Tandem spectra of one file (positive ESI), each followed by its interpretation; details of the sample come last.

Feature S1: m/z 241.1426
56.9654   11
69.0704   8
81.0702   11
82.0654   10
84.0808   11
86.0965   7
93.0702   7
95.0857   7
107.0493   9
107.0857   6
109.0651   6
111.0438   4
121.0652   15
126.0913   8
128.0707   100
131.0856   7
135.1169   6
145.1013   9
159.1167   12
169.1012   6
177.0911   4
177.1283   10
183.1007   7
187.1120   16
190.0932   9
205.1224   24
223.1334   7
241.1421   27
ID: Precursor loses 2 H2O to 205.1224, 3 H2O to 187.1120. By mass alone: 135.1169 C10H15+, 121.0652 C8H9O+, 107.0857 C8H11+, 95.0857 C7H11+, 93.0702 C7H9+, 86.0965 C5H12N+, 84.0808 C5H10N+, 82.0654 C5H8N+, 81.0702 C6H9+, 69.0704 C5H9+. Elutes at 150 s.

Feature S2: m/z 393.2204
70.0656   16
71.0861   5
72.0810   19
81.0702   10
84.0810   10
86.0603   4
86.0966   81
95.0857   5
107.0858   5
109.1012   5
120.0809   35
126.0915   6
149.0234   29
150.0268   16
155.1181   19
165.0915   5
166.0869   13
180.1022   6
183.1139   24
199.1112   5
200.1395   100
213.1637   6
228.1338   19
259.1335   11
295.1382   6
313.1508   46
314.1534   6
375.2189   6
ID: By mass alone: 120.0809 C8H10N+, 107.0858 C8H11+, 86.0966 C5H12N+, 84.0810 C5H10N+, 81.0702 C6H9+, 72.0810 C4H10N+, 71.0861 C5H11+, 70.0656 C4H8N+. Possible markers: 120.0809 (phenylalanine immonium), 86.0966 (leucine or isoleucine immonium), 70.0656 (proline immonium). Elutes at 151 s.

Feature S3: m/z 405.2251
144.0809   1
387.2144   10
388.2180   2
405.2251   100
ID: Ion formula probably C21H34NaO6+. Estimated probability 0.81. Elutes at 151 s.
Chance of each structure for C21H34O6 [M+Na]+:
Bicycloalternarene B, CC(=CCCC(C)(O)C1CC2=C(CCC(O)C2=O)O1)CCC(O)C(C)(C)O 0.08
COCCCCCC(O)C=CC1C(O)CC(=O)C1CC=CCCCC(=O)O 0.04
none of these 0.88
Assigned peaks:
387.2144 = C21H32NaO5+ (loss of H2O)
405.2251 = precursor

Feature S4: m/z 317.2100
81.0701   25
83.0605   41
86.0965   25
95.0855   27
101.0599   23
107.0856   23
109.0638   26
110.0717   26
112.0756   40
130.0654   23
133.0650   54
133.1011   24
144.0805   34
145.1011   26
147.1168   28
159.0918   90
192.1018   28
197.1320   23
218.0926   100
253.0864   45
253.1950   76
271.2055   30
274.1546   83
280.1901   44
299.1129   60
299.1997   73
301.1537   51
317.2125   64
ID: Precursor loses H2O to 299.1997, CH2O2 to 271.2055, CH2O2 + H2O to 253.1950. By mass alone: 147.1168 C11H15+, 145.1011 C11H13+, 133.1011 C10H13+, 107.0856 C8H11+, 95.0855 C7H11+, 86.0965 C5H12N+, 83.0605 C4H7N2+, 81.0701 C6H9+. Possible markers: 86.0965 (leucine or isoleucine immonium). Elutes at 151 s.

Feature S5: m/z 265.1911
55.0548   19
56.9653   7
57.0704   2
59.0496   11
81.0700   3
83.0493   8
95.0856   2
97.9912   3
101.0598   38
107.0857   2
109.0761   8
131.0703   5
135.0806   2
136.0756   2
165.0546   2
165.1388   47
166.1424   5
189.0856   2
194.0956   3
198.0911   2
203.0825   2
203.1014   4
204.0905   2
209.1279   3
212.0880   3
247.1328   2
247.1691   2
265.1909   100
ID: By mass alone: 165.1388 C10H17N2+, 109.0761 C6H9N2+, 81.0700 C6H9+, 59.0496 C3H7O+, 55.0548 C4H7+. Formula candidates: C15H25N2O2+ (63% of fragment height). Elutes at 151 s.

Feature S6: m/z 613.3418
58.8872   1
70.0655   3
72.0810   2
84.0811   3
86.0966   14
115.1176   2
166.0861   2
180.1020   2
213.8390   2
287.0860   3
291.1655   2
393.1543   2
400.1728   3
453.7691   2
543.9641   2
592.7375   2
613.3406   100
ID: By mass alone: 86.0966 C5H12N+, 84.0811 C5H10N+, 72.0810 C4H10N+, 70.0655 C4H8N+. Possible markers: 86.0966 (leucine or isoleucine immonium), 84.0811 (lysine or pipecolate immonium), 70.0655 (proline immonium). Elutes at 152 s.

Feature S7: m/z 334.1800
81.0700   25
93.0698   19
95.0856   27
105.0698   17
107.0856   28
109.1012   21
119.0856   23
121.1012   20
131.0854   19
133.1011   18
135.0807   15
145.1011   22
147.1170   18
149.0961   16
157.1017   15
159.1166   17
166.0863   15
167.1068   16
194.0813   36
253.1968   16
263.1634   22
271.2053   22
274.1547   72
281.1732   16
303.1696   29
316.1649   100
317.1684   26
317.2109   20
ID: By mass alone: 159.1166 C12H15+, 157.1017 C12H13+, 147.1170 C11H15+, 145.1011 C11H13+, 133.1011 C10H13+, 131.0854 C10H11+, 119.0856 C9H11+, 109.1012 C8H13+, 107.0856 C8H11+, 105.0698 C8H9+, 95.0856 C7H11+, 93.0698 C7H9+, 81.0700 C6H9+. Elutes at 152 s.

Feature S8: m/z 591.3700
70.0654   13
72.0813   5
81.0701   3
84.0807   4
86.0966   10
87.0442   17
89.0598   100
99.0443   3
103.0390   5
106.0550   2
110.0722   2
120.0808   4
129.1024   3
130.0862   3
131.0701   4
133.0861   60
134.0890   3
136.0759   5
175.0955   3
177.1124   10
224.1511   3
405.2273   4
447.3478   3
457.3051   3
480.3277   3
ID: By mass alone: 89.0598 C4H9O2+, 87.0442 C4H7O2+, 86.0966 C5H12N+, 70.0654 C4H8N+. Possible markers: 89.0598 (polyethylene glycol unit). Elutes at 153 s.

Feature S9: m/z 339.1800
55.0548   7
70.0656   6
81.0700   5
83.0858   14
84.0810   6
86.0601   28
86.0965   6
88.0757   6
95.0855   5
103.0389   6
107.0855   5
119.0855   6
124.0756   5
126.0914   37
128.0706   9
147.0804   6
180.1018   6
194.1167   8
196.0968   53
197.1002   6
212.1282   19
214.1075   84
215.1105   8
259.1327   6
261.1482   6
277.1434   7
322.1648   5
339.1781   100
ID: By mass alone: 119.0855 C9H11+, 107.0855 C8H11+, 103.0389 C4H7O3+, 95.0855 C7H11+, 88.0757 C4H10NO+, 86.0965 C5H12N+, 86.0601 C4H8NO+, 84.0810 C5H10N+, 83.0858 C6H11+, 81.0700 C6H9+, 70.0656 C4H8N+, 55.0548 C4H7+. Formula candidates: C12H28N4O5P+ (96% of fragment height). Elutes at 153 s.

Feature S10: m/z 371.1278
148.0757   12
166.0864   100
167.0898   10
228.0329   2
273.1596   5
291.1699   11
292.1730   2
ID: Precursor loses SO3 to 291.1699. Formula candidates: C16H23N2O6S+ (91% of fragment height). Elutes at 153 s.

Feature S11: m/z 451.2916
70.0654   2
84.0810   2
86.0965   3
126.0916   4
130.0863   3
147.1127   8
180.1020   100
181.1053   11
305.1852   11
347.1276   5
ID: By mass alone: 147.1127 C6H15N2O2+. Formula candidates: C23H39N4O5+ (85% of fragment height). Elutes at 153 s.

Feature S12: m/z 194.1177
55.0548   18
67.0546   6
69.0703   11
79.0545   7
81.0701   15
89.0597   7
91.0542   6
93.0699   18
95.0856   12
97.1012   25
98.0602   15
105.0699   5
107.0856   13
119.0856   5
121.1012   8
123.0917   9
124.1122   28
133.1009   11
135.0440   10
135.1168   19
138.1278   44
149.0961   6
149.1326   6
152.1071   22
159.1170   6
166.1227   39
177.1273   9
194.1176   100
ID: Ion formula probably C11H16NO2+. Estimated probability 0.74. Elutes at 153 s.
Assigned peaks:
55.0548 = C4H7+
67.0546 = C5H7+
69.0703 = C5H9+
79.0545 = C6H7+
81.0701 = C6H9+
91.0542 = C7H7+
93.0699 = C7H9+
95.0856 = C7H11+ (loss of C4H5NO2)
97.1012 = C7H13+ (loss of C4H3NO2)
98.0602 = C5H8NO+ (loss of C6H8O)
105.0699 = C8H9+ (loss of C3H7NO2)
107.0856 = C8H11+ (loss of C3H5NO2)
119.0856 = C9H11+ (loss of C2H5NO2)
124.1122 = C8H14N+ (loss of C3H2O2)
133.1009 = C10H13+ (loss of CH3NO2)
135.0440 = C8H7O2+ (loss of C3H9N)
135.1168 = C10H15+ (loss of CHNO2)
138.1278 = C9H16N+ (loss of C2O2)
149.0961 = C10H13O+ (loss of CH3NO)
152.1071 = C9H14NO+ (loss of C2H2O)
166.1227 = C10H16NO+ (loss of CO)
194.1176 = precursor

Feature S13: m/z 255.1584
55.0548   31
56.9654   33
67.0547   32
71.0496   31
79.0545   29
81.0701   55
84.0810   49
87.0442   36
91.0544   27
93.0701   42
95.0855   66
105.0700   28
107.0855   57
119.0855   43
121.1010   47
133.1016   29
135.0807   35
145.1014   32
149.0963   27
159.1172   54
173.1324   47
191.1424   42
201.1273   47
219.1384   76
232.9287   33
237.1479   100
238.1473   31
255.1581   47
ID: Precursor loses H2O to 237.1479, 2 H2O to 219.1384, 3 H2O to 201.1273, CH2O2 + H2O to 191.1424. By mass alone: 133.1016 C10H13+, 119.0855 C9H11+, 107.0855 C8H11+, 105.0700 C8H9+, 95.0855 C7H11+, 93.0701 C7H9+, 91.0544 C7H7+, 87.0442 C4H7O2+, 84.0810 C5H10N+, 81.0701 C6H9+, 79.0545 C6H7+, 71.0496 C4H7O+, 67.0547 C5H7+, 55.0548 C4H7+. Possible markers: 91.0544 (benzyl or tropylium), 84.0810 (lysine or pipecolate immonium). Elutes at 154 s.

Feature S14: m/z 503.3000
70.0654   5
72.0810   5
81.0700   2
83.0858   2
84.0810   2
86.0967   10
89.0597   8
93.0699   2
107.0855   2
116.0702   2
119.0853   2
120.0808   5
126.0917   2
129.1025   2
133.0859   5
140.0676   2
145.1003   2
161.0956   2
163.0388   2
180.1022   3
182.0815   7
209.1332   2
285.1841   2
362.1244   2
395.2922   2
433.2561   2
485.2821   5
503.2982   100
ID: By mass alone: 126.0917 C7H12NO+, 120.0808 C8H10N+, 119.0853 C9H11+, 116.0702 C5H10NO2+, 107.0855 C8H11+, 93.0699 C7H9+, 89.0597 C4H9O2+, 86.0967 C5H12N+, 84.0810 C5H10N+, 83.0858 C6H11+, 81.0700 C6H9+, 72.0810 C4H10N+, 70.0654 C4H8N+. Possible markers: 120.0808 (phenylalanine immonium), 89.0597 (polyethylene glycol unit), 86.0967 (leucine or isoleucine immonium). Elutes at 154 s.

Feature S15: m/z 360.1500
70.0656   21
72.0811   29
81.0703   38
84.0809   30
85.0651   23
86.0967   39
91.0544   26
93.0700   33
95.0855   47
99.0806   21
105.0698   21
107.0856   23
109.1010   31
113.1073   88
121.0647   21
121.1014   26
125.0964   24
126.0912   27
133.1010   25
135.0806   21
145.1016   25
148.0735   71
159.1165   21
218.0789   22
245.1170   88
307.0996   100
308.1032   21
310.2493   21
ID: By mass alone: 159.1165 C12H15+, 145.1016 C11H13+, 133.1010 C10H13+, 113.1073 C6H13N2+, 109.1010 C8H13+, 107.0856 C8H11+, 105.0698 C8H9+, 95.0855 C7H11+, 93.0700 C7H9+, 91.0544 C7H7+, 86.0967 C5H12N+, 84.0809 C5H10N+, 81.0703 C6H9+, 72.0811 C4H10N+, 70.0656 C4H8N+. Possible markers: 91.0544 (benzyl or tropylium), 86.0967 (leucine or isoleucine immonium), 84.0809 (lysine or pipecolate immonium). Formula candidates: C17H22N5O2S+ (100% of fragment height). Elutes at 154 s.

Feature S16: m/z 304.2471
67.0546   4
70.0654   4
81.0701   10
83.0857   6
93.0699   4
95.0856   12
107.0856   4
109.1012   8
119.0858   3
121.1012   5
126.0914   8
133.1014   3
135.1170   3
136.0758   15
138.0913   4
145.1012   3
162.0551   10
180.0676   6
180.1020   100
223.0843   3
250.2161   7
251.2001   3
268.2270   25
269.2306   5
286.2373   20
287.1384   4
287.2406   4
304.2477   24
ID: Ion formula probably C16H34NO4+. Much of the strong signal is not assigned to this ion. Elutes at 155 s.

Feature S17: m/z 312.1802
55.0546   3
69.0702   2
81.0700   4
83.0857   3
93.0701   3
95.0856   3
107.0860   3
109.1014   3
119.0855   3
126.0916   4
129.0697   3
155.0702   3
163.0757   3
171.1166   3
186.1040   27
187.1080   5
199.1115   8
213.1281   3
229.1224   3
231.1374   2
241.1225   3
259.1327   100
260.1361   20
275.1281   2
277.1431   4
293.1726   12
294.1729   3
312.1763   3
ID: Ion formula probably C16H26NO5+. This scan alone may not settle the call. Estimated probability 0.78. Elutes at 155 s.
Assigned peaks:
186.1040 = C13H14O+•
199.1115 = C14H15O+
259.1327 = C16H19O3+ (loss of 2 H2O + NH3)
277.1431 = C16H21O4+ (loss of H2O + NH3)

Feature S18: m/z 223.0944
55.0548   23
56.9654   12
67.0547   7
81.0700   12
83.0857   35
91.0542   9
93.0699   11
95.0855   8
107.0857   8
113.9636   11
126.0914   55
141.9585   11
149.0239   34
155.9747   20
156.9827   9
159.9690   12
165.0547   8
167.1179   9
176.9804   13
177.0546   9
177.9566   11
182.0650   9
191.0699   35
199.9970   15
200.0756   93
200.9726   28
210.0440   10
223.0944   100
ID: Ion formula probably C10H16NaO4+. This scan alone may not settle the call. Much of the strong signal is not assigned to this ion. Elutes at 155 s.

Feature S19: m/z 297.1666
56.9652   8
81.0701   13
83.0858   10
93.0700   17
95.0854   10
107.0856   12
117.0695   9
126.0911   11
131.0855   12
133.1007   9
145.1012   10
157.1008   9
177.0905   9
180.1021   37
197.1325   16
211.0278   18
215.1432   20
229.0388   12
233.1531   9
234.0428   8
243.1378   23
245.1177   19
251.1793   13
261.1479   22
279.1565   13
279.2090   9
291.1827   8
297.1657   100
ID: Precursor loses H2O to 279.1565. By mass alone: 157.1008 C12H13+, 145.1012 C11H13+, 133.1007 C10H13+, 131.0855 C10H11+, 117.0695 C9H9+, 107.0856 C8H11+, 95.0854 C7H11+, 93.0700 C7H9+, 83.0858 C6H11+, 81.0701 C6H9+. Elutes at 156 s.

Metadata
Organism: Rattus norvegicus
Instrument: Q Exactive
Material: feces
Dataset: ONR RatStudy
